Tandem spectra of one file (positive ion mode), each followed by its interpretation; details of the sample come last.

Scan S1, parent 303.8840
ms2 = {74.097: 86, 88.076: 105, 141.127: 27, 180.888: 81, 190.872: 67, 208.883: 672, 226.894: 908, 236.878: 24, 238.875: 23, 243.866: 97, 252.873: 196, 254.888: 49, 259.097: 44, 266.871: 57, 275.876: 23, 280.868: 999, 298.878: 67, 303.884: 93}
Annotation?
Likely inorganic or metal-containing ion. Estimated probability 0.80. Elutes at 16.6 min.

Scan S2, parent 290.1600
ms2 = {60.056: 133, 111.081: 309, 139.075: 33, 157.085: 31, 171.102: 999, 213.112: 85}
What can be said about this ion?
Likely formula C13H20O6 ([M+NH4]+, ion C13H24NO6+). Class: Carboxylic acids and derivatives. Estimated probability 0.75. Elutes at 16.8 min.
Fragment ions: 213.112 C11H17O4+ (C2H7NO2 lost); 171.102 C9H15O3+; 111.081 C7H11O+

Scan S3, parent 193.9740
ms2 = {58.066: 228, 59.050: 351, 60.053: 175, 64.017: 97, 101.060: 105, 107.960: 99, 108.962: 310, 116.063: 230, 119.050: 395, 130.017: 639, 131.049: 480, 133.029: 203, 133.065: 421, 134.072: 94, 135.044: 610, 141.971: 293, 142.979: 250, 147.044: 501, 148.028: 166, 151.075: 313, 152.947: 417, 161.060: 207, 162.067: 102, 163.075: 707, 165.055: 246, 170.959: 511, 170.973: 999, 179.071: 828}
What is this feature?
No confident formula. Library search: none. Elutes at 17.1 min.

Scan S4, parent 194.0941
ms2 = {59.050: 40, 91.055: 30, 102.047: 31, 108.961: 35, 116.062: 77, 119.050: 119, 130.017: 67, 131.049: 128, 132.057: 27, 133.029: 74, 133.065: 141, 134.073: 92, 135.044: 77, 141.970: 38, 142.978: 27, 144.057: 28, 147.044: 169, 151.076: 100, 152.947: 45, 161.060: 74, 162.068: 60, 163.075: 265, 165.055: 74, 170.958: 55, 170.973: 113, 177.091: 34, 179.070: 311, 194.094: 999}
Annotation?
Likely calcium adduct ion: CaC5H18N2O3+. Estimated probability 0.54. Elutes at 17.1 min.

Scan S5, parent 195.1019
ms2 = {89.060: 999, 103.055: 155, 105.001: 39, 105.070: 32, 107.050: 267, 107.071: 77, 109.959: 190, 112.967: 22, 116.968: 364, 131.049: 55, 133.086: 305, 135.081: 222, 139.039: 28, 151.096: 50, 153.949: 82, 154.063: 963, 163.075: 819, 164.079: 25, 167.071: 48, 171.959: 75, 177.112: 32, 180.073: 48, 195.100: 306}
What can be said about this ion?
Tentatively Methoxyeugenol, C=CCc1cc(OC)c(O)c(OC)c1 or a related isomer (C11H14O3, [M+H]+). Class: Phenols. Estimated probability 0.61. Elutes at 17.1 min.
Fragment ions: 195.100 C11H15O3+ (precursor); 167.071 C9H11O3+ (C2H4 lost); 163.075 C10H11O2+ (CH4O lost); 154.063 C8H10O3+•; 135.081 C9H11O+ (C2H4O2 lost); 131.049 C9H7O+ (C2H8O2 lost); 107.071 C4H11O3+ (C7H4 lost); 107.050 C7H7O+ (C4H8O2 lost); 103.055 C8H7+ (C3H8O3 lost)
Chance of each structure for C11H14O3 [M+H]+: Methoxyeugenol, C=CCc1cc(OC)c(O)c(OC)c1, p=19%; 2,5-Dimethoxy-4-(2-propenyl)phenol, C=CCc1cc(OC)c(O)cc1OC, p=11%; C=CCc1cc(O)c(OC)c(OC)c1, p=5%; other, p=65%

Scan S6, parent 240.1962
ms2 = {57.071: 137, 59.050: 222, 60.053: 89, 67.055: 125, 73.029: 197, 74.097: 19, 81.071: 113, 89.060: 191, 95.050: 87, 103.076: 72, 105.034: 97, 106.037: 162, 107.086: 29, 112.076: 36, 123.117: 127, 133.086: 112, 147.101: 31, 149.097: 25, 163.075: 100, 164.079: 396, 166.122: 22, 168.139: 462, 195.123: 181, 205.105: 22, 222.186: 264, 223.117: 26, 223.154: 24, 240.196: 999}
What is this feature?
Tentative composition C14H26NO2+. Estimated probability 0.90. Elutes at 17.4 min.
Fragment ions: 240.196 C14H26NO2+ (precursor); 222.186 C14H24NO+ (H2O lost); 168.139 C10H18NO+ (C4H8O lost); 123.117 C9H15+; 112.076 C6H10NO+; 107.086 C8H11+; 105.034 C7H5O+; 103.076 C5H11O2+; 95.050 C6H7O+; 81.071 C6H9+; 74.097 C4H12N+; 73.029 C3H5O2+; 67.055 C5H7+; 59.050 C3H7O+; 57.071 C4H9+

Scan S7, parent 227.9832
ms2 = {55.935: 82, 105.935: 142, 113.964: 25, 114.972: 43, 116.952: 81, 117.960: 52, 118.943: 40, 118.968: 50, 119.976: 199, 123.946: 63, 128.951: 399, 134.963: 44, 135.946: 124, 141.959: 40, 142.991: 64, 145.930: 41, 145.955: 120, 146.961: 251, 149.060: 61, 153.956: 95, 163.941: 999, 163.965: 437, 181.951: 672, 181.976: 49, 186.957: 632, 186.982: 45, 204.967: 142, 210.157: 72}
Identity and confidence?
Likely inorganic or metal-containing ion. Estimated probability 0.80. Elutes at 17.4 min.

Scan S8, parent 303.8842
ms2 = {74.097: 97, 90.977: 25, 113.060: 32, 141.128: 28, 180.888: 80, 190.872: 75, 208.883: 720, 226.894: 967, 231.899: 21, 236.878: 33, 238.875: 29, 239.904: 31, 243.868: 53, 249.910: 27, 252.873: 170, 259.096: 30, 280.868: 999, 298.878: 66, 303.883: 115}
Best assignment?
Likely inorganic or metal-containing ion. Estimated probability 0.80. Elutes at 17.4 min.

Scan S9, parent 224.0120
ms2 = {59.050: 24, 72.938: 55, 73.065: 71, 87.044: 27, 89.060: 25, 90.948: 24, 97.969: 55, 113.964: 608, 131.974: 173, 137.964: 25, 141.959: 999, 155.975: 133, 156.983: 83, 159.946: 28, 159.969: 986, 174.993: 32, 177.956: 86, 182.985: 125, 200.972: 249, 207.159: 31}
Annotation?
Likely inorganic or metal-containing ion. Estimated probability 0.80. Elutes at 17.6 min.

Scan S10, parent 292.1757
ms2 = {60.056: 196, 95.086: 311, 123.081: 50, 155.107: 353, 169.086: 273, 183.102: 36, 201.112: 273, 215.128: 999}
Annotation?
Likely formula C13H22O6 ([M+NH4]+, ion C13H26NO6+). Class: Carboxylic acids and derivatives. A better scan would help confirm this. Estimated probability 0.91. Elutes at 17.7 min.
Fragment ions: 215.128 C11H19O4+ (C2H7NO2 lost); 201.112 C10H17O4+ (C3H9NO2 lost); 155.107 C9H15O2+; 123.081 C8H11O+; 95.086 C7H11+
Chance of each structure for C13H22O6 [M+NH4]+: 2,2-bis(acetyloxymethyl)pentyl acetate, CCCC(COC(C)=O)(COC(C)=O)COC(C)=O, p=9%; CCCCC(OC(C)=O)C(COC(C)=O)OC(C)=O (in silico), p=8%; (3,5-diacetyloxy-2,4-dimethylpentyl) acetate, CC(=O)OCC(C)C(OC(C)=O)C(C)COC(C)=O, p=3%; 4,5-diacetyloxyheptan-3-yl acetate, CCC(OC(C)=O)C(OC(C)=O)C(CC)OC(C)=O, p=3%; other, p=77%

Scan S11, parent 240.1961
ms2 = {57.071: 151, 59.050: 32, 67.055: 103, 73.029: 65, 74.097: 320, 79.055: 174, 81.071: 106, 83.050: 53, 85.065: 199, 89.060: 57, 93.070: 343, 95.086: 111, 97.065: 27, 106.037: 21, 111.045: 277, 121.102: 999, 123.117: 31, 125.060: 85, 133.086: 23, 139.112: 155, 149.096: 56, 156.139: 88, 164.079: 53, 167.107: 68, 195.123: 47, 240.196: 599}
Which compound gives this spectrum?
Likely formula C14H25NO2 ([M+H]+, ion C14H26NO2+). Estimated probability 0.80. Elutes at 18.3 min.
Fragment ions: 240.196 C14H26NO2+ (precursor); 167.107 C10H15O2+ (C4H11N lost); 156.139 C9H18NO+ (C5H8O lost); 139.112 C9H15O+; 125.060 C7H9O2+; 121.102 C9H13+; 111.045 C6H7O2+; 95.086 C7H11+; 93.070 C7H9+; 85.065 C5H9O+; 83.050 C5H7O+; 81.071 C6H9+; 79.055 C6H7+; 74.097 C4H12N+; 73.029 C3H5O2+; 67.055 C5H7+; 57.071 C4H9+

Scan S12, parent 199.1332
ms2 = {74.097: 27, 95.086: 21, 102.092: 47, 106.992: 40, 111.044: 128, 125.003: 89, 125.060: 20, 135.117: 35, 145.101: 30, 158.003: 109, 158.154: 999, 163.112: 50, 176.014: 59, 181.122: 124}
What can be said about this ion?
Likely formula C11H18O3 ([M+H]+, ion C11H19O3+). Some main peaks are unassigned, so the spectrum may be mixed. Elutes at 18.4 min.

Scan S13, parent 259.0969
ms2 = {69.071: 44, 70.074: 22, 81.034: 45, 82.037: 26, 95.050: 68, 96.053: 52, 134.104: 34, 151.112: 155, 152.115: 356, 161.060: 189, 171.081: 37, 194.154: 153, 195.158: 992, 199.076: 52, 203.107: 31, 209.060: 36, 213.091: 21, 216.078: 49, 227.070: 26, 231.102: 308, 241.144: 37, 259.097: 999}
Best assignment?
Composition C15H15O4+; not identified further. Elutes at 18.6 min.

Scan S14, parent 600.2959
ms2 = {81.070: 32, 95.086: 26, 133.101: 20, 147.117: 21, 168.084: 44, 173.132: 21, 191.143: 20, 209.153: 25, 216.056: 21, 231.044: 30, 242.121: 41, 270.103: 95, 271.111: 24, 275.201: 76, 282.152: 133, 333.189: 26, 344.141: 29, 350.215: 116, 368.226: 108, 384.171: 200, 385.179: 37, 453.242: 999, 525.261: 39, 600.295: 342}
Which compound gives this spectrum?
Tentative formulas, best first: C28H46N3O9S+, score 0.41. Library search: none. Elutes at 18.8 min.

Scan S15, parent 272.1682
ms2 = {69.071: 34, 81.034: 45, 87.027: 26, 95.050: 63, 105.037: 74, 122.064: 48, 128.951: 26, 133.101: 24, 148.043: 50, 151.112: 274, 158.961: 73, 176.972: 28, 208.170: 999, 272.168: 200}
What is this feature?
Likely formula C14H25NO2S ([M+H]+, ion C14H26NO2S+). Estimated probability 0.88. Elutes at 18.8 min.
Fragment ions: 272.168 C14H26NO2S+ (precursor); 208.170 C13H22NO+ (CH4OS lost); 151.112 C10H15O+; 148.043 C5H10NO2S+; 122.064 C4H12NOS+; 105.037 C4H9OS+; 95.050 C6H7O+; 81.034 C5H5O+
Chance of each structure for C14H25NO2S [M+H]+: CCCCCC=CC=CC(=O)NCCCS(C)=O (in silico), p=20%; other, p=80%

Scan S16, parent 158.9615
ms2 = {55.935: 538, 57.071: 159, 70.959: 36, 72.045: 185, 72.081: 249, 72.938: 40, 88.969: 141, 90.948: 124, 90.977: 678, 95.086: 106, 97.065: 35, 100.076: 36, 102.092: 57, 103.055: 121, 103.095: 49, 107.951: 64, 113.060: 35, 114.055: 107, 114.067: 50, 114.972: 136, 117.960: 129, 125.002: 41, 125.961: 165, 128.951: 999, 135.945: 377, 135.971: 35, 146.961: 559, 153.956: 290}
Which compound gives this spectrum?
Likely inorganic or metal-containing ion. Estimated probability 0.80. Elutes at 18.9 min.

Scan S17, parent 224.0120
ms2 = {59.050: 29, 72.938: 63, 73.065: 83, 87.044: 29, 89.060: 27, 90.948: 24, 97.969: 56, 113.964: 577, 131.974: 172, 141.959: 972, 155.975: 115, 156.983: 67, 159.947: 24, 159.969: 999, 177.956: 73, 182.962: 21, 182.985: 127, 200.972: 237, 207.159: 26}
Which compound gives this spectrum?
Likely inorganic or metal-containing ion. Estimated probability 0.80. Elutes at 19.1 min.

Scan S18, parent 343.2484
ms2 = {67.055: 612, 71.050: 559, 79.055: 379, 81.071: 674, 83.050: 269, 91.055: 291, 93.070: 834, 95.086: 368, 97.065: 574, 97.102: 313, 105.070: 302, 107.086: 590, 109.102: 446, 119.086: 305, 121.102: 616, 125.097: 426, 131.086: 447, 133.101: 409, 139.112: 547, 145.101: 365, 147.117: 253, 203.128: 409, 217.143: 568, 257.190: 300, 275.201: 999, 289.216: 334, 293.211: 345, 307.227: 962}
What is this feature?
Tentatively the lipid FA 18:2;O3 methyl ester (C19H34O5, [M+H]+). Estimated probability 0.50. Elutes at 19.7 min.
Fragment ions: 307.227 C19H31O3+ (2 H2O lost); 293.211 C18H29O3+ (CH6O2 lost); 289.216 C19H29O2+ (3 H2O lost); 275.201 C18H27O2+ (CH8O3 lost); 257.190 C18H25O+ (CH10O4 lost); 217.143 C11H21O4+; 203.128 C10H19O4+; 147.117 C11H15+; 145.101 C11H13+; 139.112 C9H15O+; 133.101 C10H13+; 131.086 C10H11+; 125.097 C8H13O+; 121.102 C9H13+; 119.086 C9H11+; 109.102 C8H13+; 107.086 C8H11+; 105.070 C8H9+; 97.102 C7H13+; 97.065 C6H9O+; 95.086 C7H11+; 93.070 C7H9+; 91.055 C7H7+; 83.050 C5H7O+; 81.071 C6H9+; 79.055 C6H7+; 71.050 C4H7O+; 67.055 C5H7+

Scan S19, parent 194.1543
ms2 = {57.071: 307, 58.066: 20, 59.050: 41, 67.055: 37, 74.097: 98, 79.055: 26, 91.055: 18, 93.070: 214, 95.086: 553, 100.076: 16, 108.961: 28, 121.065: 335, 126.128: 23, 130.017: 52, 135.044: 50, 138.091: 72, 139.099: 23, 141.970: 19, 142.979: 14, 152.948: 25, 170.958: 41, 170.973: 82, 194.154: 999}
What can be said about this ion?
Likely the lipid FA 8:3 amide of isobutylamine (C12H19NO, [M+H]+). Estimated probability 0.85. Elutes at 19.9 min.
Fragment ions: 194.154 C12H20NO+ (precursor); 138.091 C8H12NO+ (C4H8 lost); 126.128 C8H16N+ (C4H4O lost); 121.065 C8H9O+ (C4H11N lost); 95.086 C7H11+ (C5H9NO lost); 93.070 C7H9+; 79.055 C6H7+; 74.097 C4H12N+; 67.055 C5H7+; 59.050 C3H7O+; 57.071 C4H9+

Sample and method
Sample origin: Piper auritum
MS platform: Q Exactive
Material: stem
Title: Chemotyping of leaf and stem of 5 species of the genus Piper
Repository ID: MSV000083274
